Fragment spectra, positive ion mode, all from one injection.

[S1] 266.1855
mz:266.1874 ab:999 "C14H24N3O2+ precursor"
mz:123.0919 ab:948 "C7H11N2+"
mz:248.1756 ab:314 "C14H22N3O+ (loss of H2O)"
mz:189.1387 ab:300 "C12H17N2+ (loss of C2H7NO2)"
mz:88.0396 ab:254 "C3H6NO2+"
mz:135.0919 ab:207 "C8H11N2+"
mz:86.0966 ab:117 "C5H12N+"
mz:207.1498 ab:102 "C12H19N2O+ (loss of C2H5NO)"
mz:220.1812 ab:97 "C13H22N3+ (loss of CH2O2)"
mz:116.0703 ab:39 "C5H10NO2+"
mz:196.1176 ab:36
mz:220.1465 ab:35
mz:84.0811 ab:34
mz:137.1081 ab:31
mz:120.0804 ab:26
mz:164.0571 ab:26
mz:177.1391 ab:26
mz:112.0858 ab:25
mz:159.8623 ab:24
mz:253.1644 ab:23
mz:243.0543 ab:22
mz:86.0605 ab:22
-> Best ion formula, uncertain: C14H24N3O2+. This ion alone may not settle the call. RT = 2.1 min

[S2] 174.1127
mz:86.0966 ab:999 "C5H12N+ (loss of C3H4O3)"
mz:132.1021 ab:337 "C6H14NO2+ (loss of C2H2O)"
mz:128.1071 ab:249 "C7H14NO+ (loss of CH2O2)"
-> Tentatively N-acetyl-l-leucine, CC(=O)NC(CC(C)C)C(=O)O or a related isomer (C8H15NO3, [M+H]+). Likely class: Carboxylic acids and derivatives. RT = 2.1 min.
Ranked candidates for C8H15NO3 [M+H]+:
0.63 N-acetyl-l-leucine, CC(=O)NC(CC(C)C)C(=O)O
0.06 N-Acetyl-allo-isoleucine, CCC(C)C(NC(C)=O)C(=O)O
0.06 N-acetyl-d-norleucine, CCCCC(NC(C)=O)C(=O)O
0.25 not listed

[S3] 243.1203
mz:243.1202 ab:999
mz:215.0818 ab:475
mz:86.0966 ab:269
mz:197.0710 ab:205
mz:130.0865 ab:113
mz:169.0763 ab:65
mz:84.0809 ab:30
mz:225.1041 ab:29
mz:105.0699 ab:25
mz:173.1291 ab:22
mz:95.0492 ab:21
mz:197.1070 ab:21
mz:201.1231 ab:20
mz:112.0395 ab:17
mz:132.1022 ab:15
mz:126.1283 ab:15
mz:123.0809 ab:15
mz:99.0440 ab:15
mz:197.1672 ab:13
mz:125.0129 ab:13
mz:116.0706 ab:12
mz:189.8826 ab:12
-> Small ions: 105.0699 C8H9+, 86.0966 C5H12N+, 84.0809 C5H10N+. RT = 2.1 min

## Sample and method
Species: Amycolatopsis
Mass spectrometer: Q-Exactive
Preparation in this study: Cell culture extracts analysed by LC-MS/MS on a Q-Exactive instrument.
Study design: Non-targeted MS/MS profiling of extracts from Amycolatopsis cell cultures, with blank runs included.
Material: cell culture extract
Method: Q-Exactive LC-MS/MS
Data set: Amycolatopsis Extracts
Accession: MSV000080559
